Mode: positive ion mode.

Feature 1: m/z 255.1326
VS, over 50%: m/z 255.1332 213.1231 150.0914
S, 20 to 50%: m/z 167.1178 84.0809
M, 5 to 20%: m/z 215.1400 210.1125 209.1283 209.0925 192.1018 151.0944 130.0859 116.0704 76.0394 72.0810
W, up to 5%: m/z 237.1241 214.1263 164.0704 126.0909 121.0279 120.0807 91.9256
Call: Neutral losses: C2H2O to 213.1231, CH2O2 to 209.1283. Assigned ions: 213.1231 C10H17N2O3+, 167.1178 C9H15N2O+, 150.0914 C9H12NO+, 84.0809 C5H10N+. Ion C12H19N2O4+, likely [M+H]+ of C12H18N2O4; structure open. Confidence 0.81. Observed at 34 s.

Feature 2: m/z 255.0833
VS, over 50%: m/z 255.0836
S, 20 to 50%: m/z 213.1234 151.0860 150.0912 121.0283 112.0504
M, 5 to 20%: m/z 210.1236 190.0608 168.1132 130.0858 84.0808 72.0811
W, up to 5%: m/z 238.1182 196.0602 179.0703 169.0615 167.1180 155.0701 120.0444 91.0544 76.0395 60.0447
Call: By mass alone: 150.0912 C9H12NO+, 112.0504 C4H6N3O+, 84.0808 C5H10N+. Observed at 42 s.

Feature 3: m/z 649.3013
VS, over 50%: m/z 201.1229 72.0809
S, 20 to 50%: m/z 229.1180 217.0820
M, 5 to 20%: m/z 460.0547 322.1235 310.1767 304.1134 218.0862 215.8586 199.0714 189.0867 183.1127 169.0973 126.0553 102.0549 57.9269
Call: By mass alone: 169.0973 C8H13N2O2+, 102.0549 C4H8NO2+, 72.0809 C4H10N+. Observed at 35 s.

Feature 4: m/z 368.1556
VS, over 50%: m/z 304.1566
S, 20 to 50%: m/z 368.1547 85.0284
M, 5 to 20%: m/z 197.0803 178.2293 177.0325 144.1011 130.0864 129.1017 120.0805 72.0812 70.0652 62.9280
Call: By mass alone: 85.0284 C4H5O2+, 72.0812 C4H10N+, 70.0652 C4H8N+. Observed at 62 s.

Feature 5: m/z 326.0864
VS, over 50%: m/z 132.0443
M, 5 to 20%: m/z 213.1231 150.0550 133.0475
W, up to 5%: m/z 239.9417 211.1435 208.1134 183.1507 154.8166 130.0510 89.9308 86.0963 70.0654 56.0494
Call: Neutral losses: C6H8O6 to 150.0550. Peaks explained: 150.0550 C8H8NO2+, 132.0443 C8H6NO+. Tentative composition C14H16NO8+. Confidence 0.64. Observed at 44 s.

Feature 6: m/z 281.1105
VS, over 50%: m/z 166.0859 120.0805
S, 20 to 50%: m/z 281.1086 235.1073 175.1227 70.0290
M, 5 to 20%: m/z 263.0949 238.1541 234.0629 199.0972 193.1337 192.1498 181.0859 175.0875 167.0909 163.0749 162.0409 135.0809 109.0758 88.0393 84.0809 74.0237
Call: Assigned ions: 235.1073 C12H15N2O3+, 175.1227 C11H15N2+, 166.0859 C9H12NO2+, 120.0805 C8H10N+, 109.0758 C6H9N2+, 70.0290 C3H4NO+. [M+H]+ of C13H16N2O5; a weak lead is Asp-Phe, NC(CC(=O)O)C(=O)NC(Cc1ccccc1)C(=O)O or something close to it. Confidence 0.58. Observed at 57 s.
Candidates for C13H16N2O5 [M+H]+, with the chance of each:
Asp-Phe, NC(CC(=O)O)C(=O)NC(Cc1ccccc1)C(=O)O: 0.18
H-phe-asp-oh, NC(Cc1ccccc1)C(=O)NC(CC(=O)O)C(=O)O: 0.06
not listed: 0.76

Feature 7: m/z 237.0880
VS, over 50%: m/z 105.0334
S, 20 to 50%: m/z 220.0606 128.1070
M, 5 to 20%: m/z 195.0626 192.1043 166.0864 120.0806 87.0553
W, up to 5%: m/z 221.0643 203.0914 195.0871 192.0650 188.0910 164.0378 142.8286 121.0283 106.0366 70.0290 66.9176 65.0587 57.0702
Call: Neutral losses: NH3 to 220.0606. Main product ions: 220.0606 C11H10NO4+, 192.0650 C10H10NO3+, 166.0864 C9H12NO2+, 120.0806 C8H10N+, 105.0334 C7H5O+, 87.0553 C3H7N2O+. Ion C11H13N2O4+, likely [M+H]+ of C11H12N2O4; structure open. Confidence 0.71. Observed at 57 s.
Candidates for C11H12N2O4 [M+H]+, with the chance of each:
2-Benzoylamino-succinamic acid, NC(=O)CC(NC(=O)c1ccccc1)C(=O)O: 0.21
4-amino-3-benzamido-4-oxobutanoic acid, NC(=O)C(CC(=O)O)NC(=O)c1ccccc1: 0.09
O=C(O)CNC(=O)CNC(=O)c1ccccc1: 0.03
not listed: 0.67

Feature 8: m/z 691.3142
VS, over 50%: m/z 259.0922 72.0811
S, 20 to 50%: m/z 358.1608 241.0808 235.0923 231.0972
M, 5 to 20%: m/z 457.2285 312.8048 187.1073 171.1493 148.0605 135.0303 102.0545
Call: By mass alone: 171.1493 C9H19N2O+, 148.0605 C5H10NO4+, 72.0811 C4H10N+. Observed at 60 s.

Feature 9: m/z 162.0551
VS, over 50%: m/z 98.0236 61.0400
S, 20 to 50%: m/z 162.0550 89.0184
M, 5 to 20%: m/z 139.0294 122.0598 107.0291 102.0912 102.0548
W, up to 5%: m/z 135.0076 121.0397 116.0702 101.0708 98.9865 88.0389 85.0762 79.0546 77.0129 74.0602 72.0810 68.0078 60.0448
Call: Composition C9H8NO2+; not identified further. Another ion of the same compound would help confirm this. Observed at 50 s.

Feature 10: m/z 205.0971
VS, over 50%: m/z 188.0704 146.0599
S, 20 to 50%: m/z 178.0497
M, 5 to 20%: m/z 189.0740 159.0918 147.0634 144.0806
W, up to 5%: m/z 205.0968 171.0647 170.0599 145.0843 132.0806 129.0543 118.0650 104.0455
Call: Neutral losses: NH3 to 188.0704. Main product ions: 188.0704 C11H10NO2+, 159.0918 C10H11N2+, 146.0599 C9H8NO+, 144.0806 C10H10N+. Likely Tryptophan, NC(Cc1c[nH]c2ccccc12)C(=O)O (C11H12N2O2, [M+H]+). Confidence 0.83. Observed at 60 s.
Candidates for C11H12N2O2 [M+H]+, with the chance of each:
Tryptophan, NC(Cc1c[nH]c2ccccc12)C(=O)O: 0.83
not listed: 0.17

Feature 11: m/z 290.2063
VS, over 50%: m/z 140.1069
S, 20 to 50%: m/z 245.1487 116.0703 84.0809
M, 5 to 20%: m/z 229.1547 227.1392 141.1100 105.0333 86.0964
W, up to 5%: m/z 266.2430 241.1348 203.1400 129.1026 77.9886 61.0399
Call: Neutral losses: C2H7N to 245.1487. Main product ions: 245.1487 C11H21N2O4+, 140.1069 C8H14NO+, 84.0809 C5H10N+. Tentative composition C13H28N3O4+. Confidence 0.79. Observed at 53 s.
Candidates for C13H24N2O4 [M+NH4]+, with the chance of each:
N-octanoylglutamine, CCCCCCCC(=O)NC(CCC(N)=O)C(=O)O: 0.19
not listed: 0.81

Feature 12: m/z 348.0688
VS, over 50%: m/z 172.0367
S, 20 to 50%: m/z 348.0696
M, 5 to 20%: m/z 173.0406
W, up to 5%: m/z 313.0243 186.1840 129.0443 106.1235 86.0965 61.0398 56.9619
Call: Neutral losses: C6H8O6 to 172.0367. Ion C14H15NNaO8+, likely [M+Na]+ of C14H15NO8; structure open. This scan alone may not settle the call. Confidence 0.72. Observed at 52 s.

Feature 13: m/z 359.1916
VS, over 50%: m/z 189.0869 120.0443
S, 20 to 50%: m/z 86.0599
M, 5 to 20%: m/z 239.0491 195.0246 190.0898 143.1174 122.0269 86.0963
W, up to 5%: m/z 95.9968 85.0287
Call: By mass alone: 143.1174 C7H15N2O+, 86.0963 C5H12N+, 86.0599 C4H8NO+. Observed at 37 s.

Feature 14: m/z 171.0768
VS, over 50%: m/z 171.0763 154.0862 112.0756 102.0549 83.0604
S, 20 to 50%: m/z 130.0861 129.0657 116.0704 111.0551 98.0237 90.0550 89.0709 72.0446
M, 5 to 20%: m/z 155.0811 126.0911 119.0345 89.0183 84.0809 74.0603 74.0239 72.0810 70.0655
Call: Neutral losses: C2H2O to 129.0657, C2H4O2 to 111.0551. Assigned ions: 112.0756 C6H10NO+, 102.0549 C4H8NO2+, 83.0604 C4H7N2+. Composition C7H11N2O3+; not identified further. Confidence 0.99. Observed at 61 s.

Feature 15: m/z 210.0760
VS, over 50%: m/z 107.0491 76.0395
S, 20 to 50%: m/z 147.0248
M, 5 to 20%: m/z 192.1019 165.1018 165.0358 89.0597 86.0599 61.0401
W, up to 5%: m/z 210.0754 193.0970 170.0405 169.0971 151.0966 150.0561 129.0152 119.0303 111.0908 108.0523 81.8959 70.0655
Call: Main product ions: 107.0491 C7H7O+, 86.0599 C4H8NO+, 76.0395 C2H6NO2+. Likely 4-Hydroxyphenylacetylglycine, O=C(O)CNC(=O)Cc1ccc(O)cc1 (C10H11NO4, [M+H]+). Confidence 0.80. Observed at 37 s.
Candidates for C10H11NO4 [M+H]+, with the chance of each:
4-Hydroxyphenylacetylglycine, O=C(O)CNC(=O)Cc1ccc(O)cc1: 0.80
not listed: 0.20

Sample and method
Source: Rattus norvegicus
Acquired on: Q Exactive
Preparation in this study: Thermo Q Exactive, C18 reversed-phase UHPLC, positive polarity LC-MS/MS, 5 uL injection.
Method: C18 RP-UHPLC, Q Exactive, positive mode
Material: urine
Keywords: Urine, Plasma, metabolomics
